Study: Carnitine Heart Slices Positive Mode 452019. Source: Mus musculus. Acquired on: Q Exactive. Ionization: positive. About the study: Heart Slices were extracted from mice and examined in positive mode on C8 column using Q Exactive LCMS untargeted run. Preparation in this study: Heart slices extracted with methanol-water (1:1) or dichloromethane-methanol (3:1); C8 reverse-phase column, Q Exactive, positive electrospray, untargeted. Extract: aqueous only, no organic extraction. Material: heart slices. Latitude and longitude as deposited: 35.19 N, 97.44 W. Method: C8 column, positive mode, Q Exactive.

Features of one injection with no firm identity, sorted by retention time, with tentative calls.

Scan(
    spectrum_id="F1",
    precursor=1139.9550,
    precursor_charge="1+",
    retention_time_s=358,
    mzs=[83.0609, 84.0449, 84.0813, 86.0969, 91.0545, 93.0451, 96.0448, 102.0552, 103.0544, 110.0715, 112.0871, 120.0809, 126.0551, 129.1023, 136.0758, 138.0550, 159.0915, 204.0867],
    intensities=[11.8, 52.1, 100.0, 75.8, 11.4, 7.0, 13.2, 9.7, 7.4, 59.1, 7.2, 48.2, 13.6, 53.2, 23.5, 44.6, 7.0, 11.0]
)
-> Small ions: 159.0915 C10H11N2+, 120.0809 C8H10N+, 112.0871 C5H10N3+, 110.0715 C5H8N3+, 103.0544 C8H7+, 102.0552 C4H8NO2+, 96.0448 C5H6NO+, 93.0451 C5H5N2+, 91.0545 C7H7+, 86.0969 C5H12N+, 84.0813 C5H10N+, 84.0449 C4H6NO+, 83.0609 C4H7N2+. Formula: undetermined. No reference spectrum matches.

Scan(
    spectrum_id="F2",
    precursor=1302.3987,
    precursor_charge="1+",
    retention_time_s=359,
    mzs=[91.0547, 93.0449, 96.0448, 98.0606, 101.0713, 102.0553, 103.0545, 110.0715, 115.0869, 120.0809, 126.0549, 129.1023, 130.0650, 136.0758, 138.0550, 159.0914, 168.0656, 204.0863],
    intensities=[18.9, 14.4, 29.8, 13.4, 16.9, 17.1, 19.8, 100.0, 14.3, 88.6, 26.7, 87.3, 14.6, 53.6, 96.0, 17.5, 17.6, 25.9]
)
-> Small ions: 159.0914 C10H11N2+, 130.0650 C9H8N+, 120.0809 C8H10N+, 115.0869 C5H11N2O+, 110.0715 C5H8N3+, 103.0545 C8H7+, 102.0553 C4H8NO2+, 101.0713 C4H9N2O+, 98.0606 C5H8NO+, 96.0448 C5H6NO+, 93.0449 C5H5N2+, 91.0547 C7H7+. Formula: undetermined. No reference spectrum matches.

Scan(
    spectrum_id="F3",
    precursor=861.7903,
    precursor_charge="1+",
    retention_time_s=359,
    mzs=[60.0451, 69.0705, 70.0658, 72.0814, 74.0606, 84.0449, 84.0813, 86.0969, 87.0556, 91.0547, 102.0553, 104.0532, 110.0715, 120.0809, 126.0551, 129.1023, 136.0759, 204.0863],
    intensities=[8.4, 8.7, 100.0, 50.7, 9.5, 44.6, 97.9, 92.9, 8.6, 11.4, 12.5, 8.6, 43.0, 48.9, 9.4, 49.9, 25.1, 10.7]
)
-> Small ions: 126.0551 C6H8NO2+, 120.0809 C8H10N+, 110.0715 C5H8N3+, 102.0553 C4H8NO2+, 91.0547 C7H7+, 87.0556 C3H7N2O+, 86.0969 C5H12N+, 84.0813 C5H10N+, 84.0449 C4H6NO+, 74.0606 C3H8NO+, 72.0814 C4H10N+, 70.0658 C4H8N+, 69.0705 C5H9+, 60.0451 C2H6NO+. Formula: undetermined. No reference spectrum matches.

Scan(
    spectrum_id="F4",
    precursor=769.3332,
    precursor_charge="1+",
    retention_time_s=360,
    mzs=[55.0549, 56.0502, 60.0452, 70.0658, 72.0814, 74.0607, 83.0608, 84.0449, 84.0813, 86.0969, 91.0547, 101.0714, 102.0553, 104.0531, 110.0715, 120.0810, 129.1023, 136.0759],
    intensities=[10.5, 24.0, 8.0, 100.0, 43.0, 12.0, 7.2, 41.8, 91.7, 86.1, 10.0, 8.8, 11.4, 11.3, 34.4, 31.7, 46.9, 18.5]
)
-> Small ions: 120.0810 C8H10N+, 110.0715 C5H8N3+, 102.0553 C4H8NO2+, 101.0714 C4H9N2O+, 91.0547 C7H7+, 86.0969 C5H12N+, 84.0813 C5H10N+, 84.0449 C4H6NO+, 83.0608 C4H7N2+, 74.0607 C3H8NO+, 72.0814 C4H10N+, 70.0658 C4H8N+, 60.0452 C2H6NO+, 56.0502 C3H6N+, 55.0549 C4H7+. Formula: undetermined. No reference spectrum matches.

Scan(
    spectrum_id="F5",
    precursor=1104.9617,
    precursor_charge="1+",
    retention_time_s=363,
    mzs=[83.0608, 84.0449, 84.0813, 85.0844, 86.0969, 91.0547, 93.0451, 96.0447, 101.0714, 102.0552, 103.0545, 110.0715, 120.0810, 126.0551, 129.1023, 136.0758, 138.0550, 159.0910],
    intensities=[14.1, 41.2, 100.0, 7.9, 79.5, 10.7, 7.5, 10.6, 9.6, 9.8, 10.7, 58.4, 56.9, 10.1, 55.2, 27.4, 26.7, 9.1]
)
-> Small ions: 120.0810 C8H10N+, 110.0715 C5H8N3+, 103.0545 C8H7+, 102.0552 C4H8NO2+, 101.0714 C4H9N2O+, 96.0447 C5H6NO+, 93.0451 C5H5N2+, 91.0547 C7H7+, 86.0969 C5H12N+, 84.0813 C5H10N+, 84.0449 C4H6NO+, 83.0608 C4H7N2+. Formula: undetermined. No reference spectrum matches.

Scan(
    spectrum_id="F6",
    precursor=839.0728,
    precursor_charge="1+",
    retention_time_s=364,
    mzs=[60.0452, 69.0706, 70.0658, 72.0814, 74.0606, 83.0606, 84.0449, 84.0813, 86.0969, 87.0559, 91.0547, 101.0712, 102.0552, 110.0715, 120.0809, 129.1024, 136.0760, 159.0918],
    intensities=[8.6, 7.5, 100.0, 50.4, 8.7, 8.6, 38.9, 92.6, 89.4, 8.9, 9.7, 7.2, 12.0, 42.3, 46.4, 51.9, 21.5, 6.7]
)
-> Small ions: 159.0918 C10H11N2+, 136.0760 C8H10NO+, 120.0809 C8H10N+, 110.0715 C5H8N3+, 102.0552 C4H8NO2+, 101.0712 C4H9N2O+, 91.0547 C7H7+, 87.0559 C3H7N2O+, 86.0969 C5H12N+, 84.0813 C5H10N+, 84.0449 C4H6NO+, 83.0606 C4H7N2+, 74.0606 C3H8NO+, 72.0814 C4H10N+, 70.0658 C4H8N+, 69.0706 C5H9+, 60.0452 C2H6NO+. Formula: undetermined. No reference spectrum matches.

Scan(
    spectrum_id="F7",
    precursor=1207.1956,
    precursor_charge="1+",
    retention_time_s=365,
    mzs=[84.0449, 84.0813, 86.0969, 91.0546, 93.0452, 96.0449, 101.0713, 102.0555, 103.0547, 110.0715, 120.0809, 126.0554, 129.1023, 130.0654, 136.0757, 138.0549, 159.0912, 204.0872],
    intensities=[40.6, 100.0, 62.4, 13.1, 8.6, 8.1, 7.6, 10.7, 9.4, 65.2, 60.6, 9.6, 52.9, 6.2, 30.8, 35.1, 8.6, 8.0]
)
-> Small ions: 130.0654 C9H8N+, 126.0554 C6H8NO2+, 120.0809 C8H10N+, 110.0715 C5H8N3+, 103.0547 C8H7+, 102.0555 C4H8NO2+, 101.0713 C4H9N2O+, 96.0449 C5H6NO+, 93.0452 C5H5N2+, 91.0546 C7H7+, 86.0969 C5H12N+, 84.0813 C5H10N+, 84.0449 C4H6NO+. Formula: undetermined. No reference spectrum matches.

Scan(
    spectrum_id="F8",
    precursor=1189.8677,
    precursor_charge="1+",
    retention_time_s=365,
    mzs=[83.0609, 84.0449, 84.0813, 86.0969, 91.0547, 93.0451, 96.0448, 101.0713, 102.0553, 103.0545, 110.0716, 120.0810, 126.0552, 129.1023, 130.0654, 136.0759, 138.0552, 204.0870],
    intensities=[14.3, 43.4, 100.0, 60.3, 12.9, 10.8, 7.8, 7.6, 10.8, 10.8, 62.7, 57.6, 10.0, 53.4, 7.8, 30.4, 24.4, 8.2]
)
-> Small ions: 130.0654 C9H8N+, 126.0552 C6H8NO2+, 120.0810 C8H10N+, 110.0716 C5H8N3+, 103.0545 C8H7+, 102.0553 C4H8NO2+, 101.0713 C4H9N2O+, 96.0448 C5H6NO+, 93.0451 C5H5N2+, 91.0547 C7H7+, 86.0969 C5H12N+, 84.0813 C5H10N+, 84.0449 C4H6NO+, 83.0609 C4H7N2+. Formula: undetermined. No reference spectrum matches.

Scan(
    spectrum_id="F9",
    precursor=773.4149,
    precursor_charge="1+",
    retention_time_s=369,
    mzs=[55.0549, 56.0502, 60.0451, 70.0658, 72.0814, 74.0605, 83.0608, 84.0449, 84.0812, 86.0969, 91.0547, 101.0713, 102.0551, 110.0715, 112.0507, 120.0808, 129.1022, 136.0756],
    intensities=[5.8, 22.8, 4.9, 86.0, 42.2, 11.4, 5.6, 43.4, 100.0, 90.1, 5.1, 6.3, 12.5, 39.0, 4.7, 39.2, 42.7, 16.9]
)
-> Small ions: 120.0808 C8H10N+, 110.0715 C5H8N3+, 102.0551 C4H8NO2+, 101.0713 C4H9N2O+, 91.0547 C7H7+, 86.0969 C5H12N+, 84.0812 C5H10N+, 84.0449 C4H6NO+, 83.0608 C4H7N2+, 74.0605 C3H8NO+, 72.0814 C4H10N+, 70.0658 C4H8N+, 56.0502 C3H6N+, 55.0549 C4H7+. Formula: undetermined. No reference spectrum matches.

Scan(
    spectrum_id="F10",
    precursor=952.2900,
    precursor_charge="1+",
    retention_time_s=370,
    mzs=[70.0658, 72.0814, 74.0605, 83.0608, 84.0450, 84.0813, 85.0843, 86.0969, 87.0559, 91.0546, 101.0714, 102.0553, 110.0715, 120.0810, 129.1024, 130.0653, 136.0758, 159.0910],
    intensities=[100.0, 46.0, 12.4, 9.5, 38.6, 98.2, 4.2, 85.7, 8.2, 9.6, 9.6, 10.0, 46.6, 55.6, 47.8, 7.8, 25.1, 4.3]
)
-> Small ions: 130.0653 C9H8N+, 120.0810 C8H10N+, 110.0715 C5H8N3+, 102.0553 C4H8NO2+, 101.0714 C4H9N2O+, 91.0546 C7H7+, 87.0559 C3H7N2O+, 86.0969 C5H12N+, 84.0813 C5H10N+, 84.0450 C4H6NO+, 83.0608 C4H7N2+, 74.0605 C3H8NO+, 72.0814 C4H10N+, 70.0658 C4H8N+. Formula: undetermined. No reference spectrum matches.

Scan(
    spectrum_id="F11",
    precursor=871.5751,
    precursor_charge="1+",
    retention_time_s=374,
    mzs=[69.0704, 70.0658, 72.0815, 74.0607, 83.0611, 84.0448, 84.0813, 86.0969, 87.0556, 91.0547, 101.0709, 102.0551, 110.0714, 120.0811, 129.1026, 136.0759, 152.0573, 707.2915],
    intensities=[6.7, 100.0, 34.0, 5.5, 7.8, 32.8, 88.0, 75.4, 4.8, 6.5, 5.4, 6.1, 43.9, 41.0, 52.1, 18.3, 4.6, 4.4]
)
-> Small ions: 129.1026 C6H13N2O+, 120.0811 C8H10N+, 110.0714 C5H8N3+, 102.0551 C4H8NO2+, 101.0709 C4H9N2O+, 91.0547 C7H7+, 86.0969 C5H12N+, 84.0813 C5H10N+, 84.0448 C4H6NO+, 83.0611 C4H7N2+, 74.0607 C3H8NO+, 72.0815 C4H10N+, 70.0658 C4H8N+, 69.0704 C5H9+. Formula: undetermined. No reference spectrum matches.

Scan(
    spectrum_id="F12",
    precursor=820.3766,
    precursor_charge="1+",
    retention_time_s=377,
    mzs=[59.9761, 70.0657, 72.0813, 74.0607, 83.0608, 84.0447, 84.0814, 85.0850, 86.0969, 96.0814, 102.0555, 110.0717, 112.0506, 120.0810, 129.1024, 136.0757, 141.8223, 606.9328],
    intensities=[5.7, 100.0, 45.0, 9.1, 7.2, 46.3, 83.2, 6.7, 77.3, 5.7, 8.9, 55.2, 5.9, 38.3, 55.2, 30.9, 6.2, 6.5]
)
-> Small ions: 120.0810 C8H10N+, 112.0506 C4H6N3O+, 110.0717 C5H8N3+, 102.0555 C4H8NO2+, 96.0814 C6H10N+, 86.0969 C5H12N+, 84.0814 C5H10N+, 84.0447 C4H6NO+, 83.0608 C4H7N2+, 74.0607 C3H8NO+, 72.0813 C4H10N+, 70.0657 C4H8N+. Formula: undetermined. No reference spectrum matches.

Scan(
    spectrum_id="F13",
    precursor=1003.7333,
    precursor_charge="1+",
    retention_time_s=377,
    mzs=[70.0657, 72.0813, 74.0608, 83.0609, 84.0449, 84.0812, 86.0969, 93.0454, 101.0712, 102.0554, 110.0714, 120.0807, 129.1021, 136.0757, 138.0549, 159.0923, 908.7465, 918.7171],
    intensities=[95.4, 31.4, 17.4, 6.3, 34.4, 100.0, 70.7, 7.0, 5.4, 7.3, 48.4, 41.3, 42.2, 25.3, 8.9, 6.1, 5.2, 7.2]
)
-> Small ions: 159.0923 C10H11N2+, 120.0807 C8H10N+, 110.0714 C5H8N3+, 102.0554 C4H8NO2+, 101.0712 C4H9N2O+, 93.0454 C5H5N2+, 86.0969 C5H12N+, 84.0812 C5H10N+, 84.0449 C4H6NO+, 83.0609 C4H7N2+, 74.0608 C3H8NO+, 72.0813 C4H10N+, 70.0657 C4H8N+. Formula: undetermined. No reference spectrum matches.
